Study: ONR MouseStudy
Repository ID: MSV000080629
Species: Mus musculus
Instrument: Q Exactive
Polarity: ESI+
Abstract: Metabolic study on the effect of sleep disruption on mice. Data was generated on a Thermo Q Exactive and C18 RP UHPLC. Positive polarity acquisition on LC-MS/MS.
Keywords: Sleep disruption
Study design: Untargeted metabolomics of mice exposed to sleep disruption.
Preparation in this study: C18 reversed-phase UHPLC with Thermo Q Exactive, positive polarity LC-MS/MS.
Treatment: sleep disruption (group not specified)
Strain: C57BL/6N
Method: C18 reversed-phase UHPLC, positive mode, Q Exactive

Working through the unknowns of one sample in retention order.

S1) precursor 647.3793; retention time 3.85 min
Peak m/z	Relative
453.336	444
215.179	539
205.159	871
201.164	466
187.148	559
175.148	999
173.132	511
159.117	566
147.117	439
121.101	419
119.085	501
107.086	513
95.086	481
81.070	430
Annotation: Fragments with one fitting formula: 173.132 C13H17+, 159.117 C12H15+, 147.117 C11H15+, 119.085 C9H11+, 107.086 C8H11+, 95.086 C7H11+, 81.070 C6H9+. Formula: undetermined. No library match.

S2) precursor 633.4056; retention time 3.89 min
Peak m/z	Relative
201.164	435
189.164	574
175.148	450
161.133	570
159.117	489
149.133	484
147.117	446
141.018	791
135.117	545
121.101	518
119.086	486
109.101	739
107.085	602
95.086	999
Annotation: Fragments with one fitting formula: 161.133 C12H17+, 159.117 C12H15+, 149.133 C11H17+, 147.117 C11H15+, 135.117 C10H15+, 119.086 C9H11+, 109.101 C8H13+, 107.085 C8H11+, 95.086 C7H11+. Formula: undetermined. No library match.

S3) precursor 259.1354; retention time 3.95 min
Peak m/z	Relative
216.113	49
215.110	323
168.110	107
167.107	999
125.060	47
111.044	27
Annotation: Candidate ion formulas, none certain: C13H23O3S+ (score 0.79, explains 81%). If C13H23O3S+: fragments: 215.110 C11H19O2S+, 167.107 C10H15O2+, 125.060 C7H9O2+. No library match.

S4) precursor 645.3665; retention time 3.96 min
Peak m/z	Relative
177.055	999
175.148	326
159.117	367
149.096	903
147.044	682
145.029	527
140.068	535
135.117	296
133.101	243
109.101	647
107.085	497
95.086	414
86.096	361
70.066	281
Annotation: Fragments with one fitting formula: 159.117 C12H15+, 135.117 C10H15+, 133.101 C10H13+, 109.101 C8H13+, 107.085 C8H11+, 95.086 C7H11+, 86.096 C5H12N+, 70.066 C4H8N+. Possible markers: 86.096 (leucine or isoleucine immonium), 70.066 (proline immonium). Formula: undetermined. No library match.

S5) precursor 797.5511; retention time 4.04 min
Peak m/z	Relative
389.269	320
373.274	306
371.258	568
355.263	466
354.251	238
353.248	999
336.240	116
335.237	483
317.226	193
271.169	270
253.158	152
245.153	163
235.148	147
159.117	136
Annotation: Fragments with one fitting formula: 159.117 C12H15+. Formula: undetermined. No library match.

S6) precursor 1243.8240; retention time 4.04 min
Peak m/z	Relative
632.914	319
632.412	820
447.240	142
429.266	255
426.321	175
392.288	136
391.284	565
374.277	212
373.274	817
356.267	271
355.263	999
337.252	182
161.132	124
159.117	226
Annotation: Fragments with one fitting formula: 161.132 C12H17+, 159.117 C12H15+. Formula: undetermined. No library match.

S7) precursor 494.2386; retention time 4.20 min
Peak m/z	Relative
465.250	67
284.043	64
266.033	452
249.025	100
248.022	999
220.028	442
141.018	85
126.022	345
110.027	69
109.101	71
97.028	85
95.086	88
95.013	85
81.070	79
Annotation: Fragments with one fitting formula: 109.101 C8H13+, 95.086 C7H11+, 95.013 C5H3O2+, 81.070 C6H9+. Formula: undetermined. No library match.

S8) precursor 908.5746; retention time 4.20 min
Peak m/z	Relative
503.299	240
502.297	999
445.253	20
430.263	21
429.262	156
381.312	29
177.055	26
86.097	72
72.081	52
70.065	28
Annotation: Fragments with one fitting formula: 86.097 C5H12N+, 72.081 C4H10N+. Formula: undetermined. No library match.

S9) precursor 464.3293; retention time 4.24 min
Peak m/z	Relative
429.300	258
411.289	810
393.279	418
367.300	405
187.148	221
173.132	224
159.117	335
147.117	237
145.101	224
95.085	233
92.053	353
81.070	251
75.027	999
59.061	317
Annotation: Fragments with one fitting formula: 173.132 C13H17+, 159.117 C12H15+, 147.117 C11H15+, 145.101 C11H13+, 95.085 C7H11+, 81.070 C6H9+, 59.061 C2H7N2+. Formula: undetermined. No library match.

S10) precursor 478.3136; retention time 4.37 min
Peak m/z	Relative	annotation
478.316	999	C27H44NO6+ (precursor)
347.233	170
133.101	171	C10H13+
123.055	926
119.086	196	C9H11+
107.085	174	C8H11+
105.070	163	C8H9+
95.086	217	C7H11+
93.070	251	C7H9+
85.029	841	C4H5O2+
81.070	200	C6H9+
79.054	171	C6H7+
67.055	158	C5H7+
60.081	317	C3H10N+
Annotation: Composition C27H44NO6+; not identified further. Confidence 0.98.

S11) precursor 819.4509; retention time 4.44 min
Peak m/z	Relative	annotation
819.451	466	C42H68NaO14+ (precursor)
439.359	300	C30H47O2+
361.074	999	C12H18NaO11+
343.063	337	C12H16NaO10+
299.073	420	C11H16NaO8+
281.062	322	C11H14NaO7+
269.063	625	C10H14NaO7+
205.071	914	C8H13O6+
187.060	712	C8H11O5+
127.039	924	C6H7O3+
109.028	612	C6H5O2+
97.028	404	C5H5O2+
95.085	285	C7H11+
85.029	521	C4H5O2+
Annotation: Tentatively Soyasaponin III, CC1(C)CC(O)C2(C)CCC3(C)C(=CCC4C5(C)CCC(OC6OC(C(=O)O)C(O)C(O)C6OC6OC(CO)C(O)C(O)C6O)C(C)(CO)C5CCC43C)C2C1 or a related isomer (C42H68O14, [M+Na]+). Confidence 0.50.
Structure candidates for C42H68O14 [M+Na]+, most likely first: 0.11 Soyasaponin III, CC1(C)CC(O)C2(C)CCC3(C)C(=CCC4C5(C)CCC(OC6OC(C(=O)O)C(O)C(O)C6OC6OC(CO)C(O)C(O)C6O)C(C)(CO)C5CCC43C)C2C1; 0.89 something else

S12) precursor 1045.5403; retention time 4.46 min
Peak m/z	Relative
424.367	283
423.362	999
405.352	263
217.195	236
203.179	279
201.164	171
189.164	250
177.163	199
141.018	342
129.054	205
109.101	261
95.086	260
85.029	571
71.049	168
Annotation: Fragments with one fitting formula: 109.101 C8H13+, 95.086 C7H11+, 85.029 C4H5O2+, 71.049 C4H7O+. Formula: undetermined. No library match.

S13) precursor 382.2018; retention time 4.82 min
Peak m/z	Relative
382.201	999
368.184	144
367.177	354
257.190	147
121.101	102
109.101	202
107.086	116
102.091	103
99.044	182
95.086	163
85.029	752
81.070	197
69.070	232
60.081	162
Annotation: Candidate ion formulas, none certain: C23H28NO4+ (score 0.84, explains 100%). If C23H28NO4+: fragment formulas: 257.190 C18H25O+, 109.101 C8H13+, 107.086 C8H11+, 102.091 C5H12NO+, 99.044 C5H7O2+, 95.086 C7H11+, 85.029 C4H5O2+, 81.070 C6H9+, 69.070 C5H9+, 60.081 C3H10N+. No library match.

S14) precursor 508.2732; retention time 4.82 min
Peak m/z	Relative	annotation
358.205	120	C18H32NO4S+
234.079	89	C9H16NO4S+
205.122	93	C13H17O2+
191.107	310	C12H15O2+
165.091	93	C10H13O2+
152.079	100
151.075	999	C9H11O2+
130.050	156	C5H8NO3+
126.022	575	C2H8NO3S+
123.117	87	C9H15+
109.101	114	C8H13+
95.086	136	C7H11+
85.029	94	C4H5O2+
81.070	130	C6H9+
Annotation: Likely formula C27H41NO6S ([M+H]+, ion C27H42NO6S+). Likely class: Prenol lipids. Confidence 0.89.
Structure candidates for C27H41NO6S [M+H]+, most likely first: 0.21 CC(=CCCC1(C)CCc2cc(O)c(C)c(C)c2O1)CCC=C(C)CCC(=O)NCCS(=O)(=O)O (in silico); 0.79 something else

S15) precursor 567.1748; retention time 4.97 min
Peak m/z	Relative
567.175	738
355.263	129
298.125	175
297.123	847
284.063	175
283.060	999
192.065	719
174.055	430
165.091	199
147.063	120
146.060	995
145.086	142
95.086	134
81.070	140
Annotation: Fragments with one fitting formula: 95.086 C7H11+, 81.070 C6H9+. Formula: undetermined. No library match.

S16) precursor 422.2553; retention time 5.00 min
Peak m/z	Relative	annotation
375.199	649
197.081	539	C10H13O4+
187.148	414	C14H19+
161.133	427	C12H17+
159.117	460	C12H15+
157.101	404	C12H13+
145.101	422	C11H13+
133.101	546	C10H13+
121.101	583
119.085	534	C9H11+
109.101	689	C8H13+
107.086	677	C8H11+
95.086	999	C7H11+
81.070	518	C6H9+
Annotation: Tentative composition C23H36NO6+. This spectrum alone may not be enough to confirm it. Confidence 0.53.

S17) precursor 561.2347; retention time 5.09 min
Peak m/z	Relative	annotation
544.212	999
543.224	948	C30H31N4O6+ (loss of H2O)
383.162	286
355.129	769	C19H19N2O5+
313.119	359	C17H17N2O4+
295.108	518	C17H15N2O3+
257.091	342	C14H13N2O3+
229.098	548	C13H13N2O2+
215.081	358	C12H11N2O2+
190.087	309	C11H12NO2+
189.102	315	C11H13N2O+
172.076	457	C11H10NO+
162.092	400	C10H12NO+
162.055	619	C9H8NO2+
Annotation: Tentative composition C30H33N4O7+. Confidence 0.53.

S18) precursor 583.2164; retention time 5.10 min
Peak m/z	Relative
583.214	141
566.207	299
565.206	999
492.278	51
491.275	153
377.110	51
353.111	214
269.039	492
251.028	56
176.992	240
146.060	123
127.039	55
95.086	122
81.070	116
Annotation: Mass differences fit H2O to 565.206. Fragments with one fitting formula: 95.086 C7H11+, 81.070 C6H9+. Candidate ion formulas, none certain: C29H37ClN2NaO7+ (score 0.49, explains 83%). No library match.
